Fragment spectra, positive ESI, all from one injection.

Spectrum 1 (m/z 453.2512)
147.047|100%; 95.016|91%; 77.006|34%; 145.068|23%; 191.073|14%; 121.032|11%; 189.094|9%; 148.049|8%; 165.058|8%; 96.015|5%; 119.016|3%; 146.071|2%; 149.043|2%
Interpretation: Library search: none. Tentative formulas, best first: C21H41O8S+ (83% of fragment height). Elutes at 2.5 min.

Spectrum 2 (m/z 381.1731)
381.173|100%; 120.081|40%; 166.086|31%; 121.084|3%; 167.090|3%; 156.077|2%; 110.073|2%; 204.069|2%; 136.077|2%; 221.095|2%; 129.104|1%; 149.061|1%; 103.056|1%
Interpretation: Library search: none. No formula scored well. Small ions: 156.077 C6H10N3O2+, 120.081 C8H10N+. Elutes at 0.6 min.

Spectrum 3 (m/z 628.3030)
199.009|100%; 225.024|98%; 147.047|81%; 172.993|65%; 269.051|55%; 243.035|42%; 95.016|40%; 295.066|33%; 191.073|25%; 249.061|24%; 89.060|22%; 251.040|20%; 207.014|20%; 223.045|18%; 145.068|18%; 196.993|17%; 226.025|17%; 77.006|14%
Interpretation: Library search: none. No formula scored well. Small ions: 89.060 C4H9O2+. Elutes at 2.5 min.

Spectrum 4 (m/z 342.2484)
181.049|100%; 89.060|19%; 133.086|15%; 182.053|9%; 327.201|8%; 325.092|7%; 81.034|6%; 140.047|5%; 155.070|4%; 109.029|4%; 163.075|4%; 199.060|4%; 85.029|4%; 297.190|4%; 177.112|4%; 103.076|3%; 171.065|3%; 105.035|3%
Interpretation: Ion C15H36NO7+, likely [M+NH4]+ of C15H32O7; structure open. Elutes at 2.1 min.

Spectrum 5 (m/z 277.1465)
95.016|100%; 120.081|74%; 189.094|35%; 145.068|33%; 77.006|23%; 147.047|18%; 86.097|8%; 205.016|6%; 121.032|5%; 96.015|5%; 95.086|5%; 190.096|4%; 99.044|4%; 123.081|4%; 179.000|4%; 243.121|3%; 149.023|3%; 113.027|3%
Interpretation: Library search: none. No formula scored well. Small ions: 120.081 C8H10N+, 86.097 C5H12N+. Elutes at 2.1 min.

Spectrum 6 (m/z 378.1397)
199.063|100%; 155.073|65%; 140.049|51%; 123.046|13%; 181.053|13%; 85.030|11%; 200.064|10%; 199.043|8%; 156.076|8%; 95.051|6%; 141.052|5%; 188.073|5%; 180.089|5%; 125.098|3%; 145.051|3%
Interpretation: Ion formula C15H24NO10+; adduct and structure open. This scan alone may not settle the call. Elutes at 1.1 min.
Peak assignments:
  m/z 155.073 C11H9N+•
  m/z 181.053 C12H7NO+•
  m/z 199.063 C12H9NO2+•

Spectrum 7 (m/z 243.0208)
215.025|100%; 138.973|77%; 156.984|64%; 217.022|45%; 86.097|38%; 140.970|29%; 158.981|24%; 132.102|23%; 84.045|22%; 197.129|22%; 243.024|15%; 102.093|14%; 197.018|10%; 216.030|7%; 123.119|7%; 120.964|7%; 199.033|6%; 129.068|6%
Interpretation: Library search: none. No formula scored well. Losses from the precursor: CO to 215.025. Small ions: 84.045 C4H6NO+. Elutes at 0.7 min.

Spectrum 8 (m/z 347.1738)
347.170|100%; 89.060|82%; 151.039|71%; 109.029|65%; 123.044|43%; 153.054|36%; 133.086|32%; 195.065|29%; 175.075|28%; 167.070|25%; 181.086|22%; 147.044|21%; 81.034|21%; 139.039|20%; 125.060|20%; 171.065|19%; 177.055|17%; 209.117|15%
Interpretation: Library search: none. No formula scored well. Small ions: 133.086 C6H13O3+, 125.060 C7H9O2+, 123.044 C7H7O2+, 109.029 C6H5O2+, 89.060 C4H9O2+, 81.034 C5H5O+. Elutes at 2.3 min.

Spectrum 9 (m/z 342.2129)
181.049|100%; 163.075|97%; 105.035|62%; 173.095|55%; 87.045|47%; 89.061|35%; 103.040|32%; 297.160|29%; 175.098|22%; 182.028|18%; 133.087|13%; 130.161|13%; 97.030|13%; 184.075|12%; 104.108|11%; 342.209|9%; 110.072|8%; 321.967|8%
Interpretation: Ion C14H32NO8+, likely [M+NH4]+ of C14H28O8; structure open. This scan alone may not settle the call. Elutes at 1.4 min.
Peak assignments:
  m/z 87.045 C4H7O2+
  m/z 97.030 C5H5O2+
  m/z 133.087 C6H13O3+
  m/z 163.075 C10H11O2+
  m/z 181.049 C9H9O4+

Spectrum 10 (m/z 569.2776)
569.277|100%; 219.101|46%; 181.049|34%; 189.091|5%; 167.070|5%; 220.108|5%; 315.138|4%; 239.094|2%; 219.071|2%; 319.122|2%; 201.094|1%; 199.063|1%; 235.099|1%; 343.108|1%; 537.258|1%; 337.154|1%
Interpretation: Ion formula probably C23H46NaO14+. Another ion of the same compound would help confirm this. Elutes at 2.3 min.
Peak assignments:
  m/z 167.070 C9H11O3+
  m/z 181.049 C9H9O4+
  m/z 189.091 C12H13O2+
  m/z 219.101 C13H15O3+
  m/z 569.277 C23H46NaO14+ precursor

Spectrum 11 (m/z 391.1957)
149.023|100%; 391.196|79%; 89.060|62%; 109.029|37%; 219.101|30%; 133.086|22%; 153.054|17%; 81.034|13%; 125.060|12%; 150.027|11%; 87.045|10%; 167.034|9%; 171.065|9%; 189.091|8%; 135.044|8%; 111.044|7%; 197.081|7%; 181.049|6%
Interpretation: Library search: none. No formula scored well. Small ions: 125.060 C7H9O2+, 111.044 C6H7O2+, 109.029 C6H5O2+, 89.060 C4H9O2+, 87.045 C4H7O2+, 81.034 C5H5O+. Elutes at 2.4 min.

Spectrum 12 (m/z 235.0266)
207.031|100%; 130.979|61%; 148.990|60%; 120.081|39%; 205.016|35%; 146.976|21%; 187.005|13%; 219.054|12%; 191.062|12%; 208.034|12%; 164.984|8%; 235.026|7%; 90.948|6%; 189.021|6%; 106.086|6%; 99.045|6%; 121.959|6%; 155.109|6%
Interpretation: Reads as iron adduct ion (FeC7H15O5+). Elutes at 0.7 min.

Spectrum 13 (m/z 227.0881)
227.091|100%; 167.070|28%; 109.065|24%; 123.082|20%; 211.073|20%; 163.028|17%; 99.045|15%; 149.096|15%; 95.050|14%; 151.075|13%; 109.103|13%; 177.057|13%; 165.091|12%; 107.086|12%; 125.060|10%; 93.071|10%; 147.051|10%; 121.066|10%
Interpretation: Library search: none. No formula scored well. Small ions: 99.045 C5H7O2+. Elutes at 1.5 min.

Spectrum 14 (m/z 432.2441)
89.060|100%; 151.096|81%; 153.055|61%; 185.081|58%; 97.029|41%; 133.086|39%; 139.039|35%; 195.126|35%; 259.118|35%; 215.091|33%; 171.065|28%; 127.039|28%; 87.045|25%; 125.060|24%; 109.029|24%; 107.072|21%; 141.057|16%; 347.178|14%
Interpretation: Ion formula probably C17H38NO11+. Another ion of the same compound would help confirm this. Elutes at 1.7 min.
Peak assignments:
  m/z 87.045 C4H7O2+
  m/z 89.060 C4H9O2+
  m/z 97.029 C5H5O2+
  m/z 109.029 C6H5O2+
  m/z 125.060 C7H9O2+
  m/z 127.039 C6H7O3+
  m/z 133.086 C6H13O3+
  m/z 139.039 C7H7O3+
  m/z 151.096 C6H15O4+
  m/z 153.055 C8H9O3+
  m/z 171.065 C8H11O4+
  m/z 185.081 C9H13O4+
  m/z 195.126 C11H17NO2+•
  m/z 215.091 C10H15O5+

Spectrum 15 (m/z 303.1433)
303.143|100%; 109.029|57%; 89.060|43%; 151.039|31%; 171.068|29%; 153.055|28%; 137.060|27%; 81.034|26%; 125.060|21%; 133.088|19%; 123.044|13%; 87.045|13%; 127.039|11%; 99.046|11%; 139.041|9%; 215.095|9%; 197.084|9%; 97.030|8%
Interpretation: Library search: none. Tentative formulas, best first: C14H23O7+ (64% of fragment height). Small ions: 153.055 C8H9O3+, 127.039 C6H7O3+, 125.060 C7H9O2+, 123.044 C7H7O2+, 109.029 C6H5O2+, 89.060 C4H9O2+, 87.045 C4H7O2+, 81.034 C5H5O+. Elutes at 2.1 min.

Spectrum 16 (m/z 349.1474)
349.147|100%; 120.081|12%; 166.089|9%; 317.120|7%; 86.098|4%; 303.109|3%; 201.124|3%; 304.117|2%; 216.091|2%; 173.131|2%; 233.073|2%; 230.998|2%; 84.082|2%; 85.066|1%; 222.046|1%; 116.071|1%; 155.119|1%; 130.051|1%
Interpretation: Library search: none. No formula scored well. Small ions: 120.081 C8H10N+, 116.071 C5H10NO2+, 85.066 C5H9O+. Elutes at 0.6 min.

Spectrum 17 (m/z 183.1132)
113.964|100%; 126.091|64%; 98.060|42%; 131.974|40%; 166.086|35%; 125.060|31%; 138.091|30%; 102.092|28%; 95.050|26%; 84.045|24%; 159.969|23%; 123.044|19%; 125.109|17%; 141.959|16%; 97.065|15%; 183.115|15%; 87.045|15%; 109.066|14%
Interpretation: Ion formula C9H15N2O2+; adduct and structure open. Possibly formed in the source. Elutes at 0.8 min.
Peak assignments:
  m/z 84.045 C4H6NO+ loss of C5H9NO
  m/z 87.045 C4H7O2+ loss of C5H8N2
  m/z 95.050 C6H7O+ loss of C3H8N2O
  m/z 97.065 C6H9O+ loss of C3H6N2O
  m/z 98.060 C5H8NO+ loss of C4H7NO
  m/z 102.092 C5H12NO+ loss of C4H3NO
  m/z 123.044 C7H7O2+ loss of C2H8N2
  m/z 125.060 C7H9O2+ loss of C2H6N2
  m/z 126.091 C7H12NO+ loss of C2H3NO
  m/z 138.091 C8H12NO+ loss of CH3NO
  m/z 166.086 C9H12NO2+ loss of NH3

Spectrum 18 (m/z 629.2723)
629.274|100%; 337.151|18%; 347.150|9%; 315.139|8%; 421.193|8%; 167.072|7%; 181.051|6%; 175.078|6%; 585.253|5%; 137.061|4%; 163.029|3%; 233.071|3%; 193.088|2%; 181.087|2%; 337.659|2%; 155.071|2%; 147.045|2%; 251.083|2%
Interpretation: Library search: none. No formula scored well. Small ions: 137.061 C8H9O2+. Elutes at 2.2 min.

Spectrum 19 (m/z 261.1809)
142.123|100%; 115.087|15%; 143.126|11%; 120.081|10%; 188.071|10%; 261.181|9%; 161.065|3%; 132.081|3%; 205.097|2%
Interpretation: Ion formula probably C12H25N2O4+. Another ion of the same compound would help confirm this. Elutes at 1.6 min.
Peak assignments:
  m/z 115.087 C5H11N2O+
  m/z 120.081 C8H10N+
  m/z 142.123 C8H16NO+
  m/z 261.181 C12H25N2O4+ precursor

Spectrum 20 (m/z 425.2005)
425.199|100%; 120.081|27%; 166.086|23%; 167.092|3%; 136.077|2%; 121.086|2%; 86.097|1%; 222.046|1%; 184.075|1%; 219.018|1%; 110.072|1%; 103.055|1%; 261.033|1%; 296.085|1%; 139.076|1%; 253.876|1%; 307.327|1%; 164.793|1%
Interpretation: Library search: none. Tentative formulas, best first: C23H29N4O2S+ (73% of fragment height). Small ions: 120.081 C8H10N+. Elutes at 0.6 min.

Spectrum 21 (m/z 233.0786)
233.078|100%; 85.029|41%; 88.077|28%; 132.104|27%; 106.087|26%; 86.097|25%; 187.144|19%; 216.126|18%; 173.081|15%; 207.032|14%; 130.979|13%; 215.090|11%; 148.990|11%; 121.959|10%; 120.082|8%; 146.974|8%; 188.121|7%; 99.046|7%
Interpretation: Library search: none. No formula scored well. Small ions: 106.087 C4H12NO2+, 86.097 C5H12N+, 85.029 C4H5O2+. Elutes at 0.5 min.

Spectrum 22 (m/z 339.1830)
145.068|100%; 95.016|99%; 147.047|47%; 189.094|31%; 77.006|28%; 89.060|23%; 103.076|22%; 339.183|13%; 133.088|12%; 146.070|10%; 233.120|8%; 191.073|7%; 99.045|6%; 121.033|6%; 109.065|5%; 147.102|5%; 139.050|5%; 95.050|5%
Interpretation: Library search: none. Tentative formulas, best first: C15H31O6S+ (67% of fragment height). Small ions: 139.050 C6H7N2O2+, 109.065 C7H9O+, 103.076 C5H11O2+, 95.050 C6H7O+, 89.060 C4H9O2+. Elutes at 2.2 min.

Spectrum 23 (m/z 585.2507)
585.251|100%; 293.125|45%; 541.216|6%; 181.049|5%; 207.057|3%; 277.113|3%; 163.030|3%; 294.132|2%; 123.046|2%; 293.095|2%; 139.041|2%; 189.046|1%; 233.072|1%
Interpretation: Ion formula probably C23H46KO14+. Another ion of the same compound would help confirm this. Elutes at 2.1 min.
Peak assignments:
  m/z 181.049 C9H9O4+
  m/z 207.057 C13H12K+
  m/z 293.095 C17H18KO2+
  m/z 293.125 C12H21O8+
  m/z 585.251 C23H46KO14+ precursor

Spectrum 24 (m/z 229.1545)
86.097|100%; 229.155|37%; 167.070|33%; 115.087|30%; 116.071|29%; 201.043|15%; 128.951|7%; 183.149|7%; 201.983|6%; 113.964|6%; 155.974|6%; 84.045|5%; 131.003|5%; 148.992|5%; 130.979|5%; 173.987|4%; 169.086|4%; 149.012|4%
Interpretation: Ion C11H21N2O3+, likely [M+H]+ of C11H20N2O3; structure open. This scan alone may not settle the call. Elutes at 0.6 min.
Peak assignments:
  m/z 84.045 C4H6NO+
  m/z 86.097 C5H12N+
  m/z 115.087 C5H11N2O+
  m/z 116.071 C5H10NO2+
  m/z 169.086 C9H13O3+ loss of C2H8N2
  m/z 183.149 C10H19N2O+ loss of CH2O2
  m/z 229.155 C11H21N2O3+ precursor

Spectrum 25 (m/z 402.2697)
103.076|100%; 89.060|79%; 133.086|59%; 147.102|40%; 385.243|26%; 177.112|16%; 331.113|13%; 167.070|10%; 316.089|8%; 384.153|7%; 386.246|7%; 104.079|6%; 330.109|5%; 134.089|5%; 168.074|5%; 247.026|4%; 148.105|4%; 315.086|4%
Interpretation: Likely COCCOCCOCCOCCOCCOCCOCCOCCO (C17H36O9, [M+NH4]+). Elutes at 2.3 min.
Peak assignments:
  m/z 89.060 C4H9O2+
  m/z 103.076 C5H11O2+ (piece *CCOCCOC)
  m/z 133.086 C6H13O3+
  m/z 147.102 C7H15O3+ (piece *CCOCCOCCOC)
  m/z 167.070 C9H11O3+
  m/z 177.112 C8H17O4+
  m/z 385.243 C17H37O9+ loss of NH3
Candidates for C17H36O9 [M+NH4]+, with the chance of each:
  COCCOCCOCCOCCOCCOCCOCCOCCO (0.76)
  none of these (0.24)

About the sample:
Source: Homo sapiens
MS platform: Q Exactive
Preparation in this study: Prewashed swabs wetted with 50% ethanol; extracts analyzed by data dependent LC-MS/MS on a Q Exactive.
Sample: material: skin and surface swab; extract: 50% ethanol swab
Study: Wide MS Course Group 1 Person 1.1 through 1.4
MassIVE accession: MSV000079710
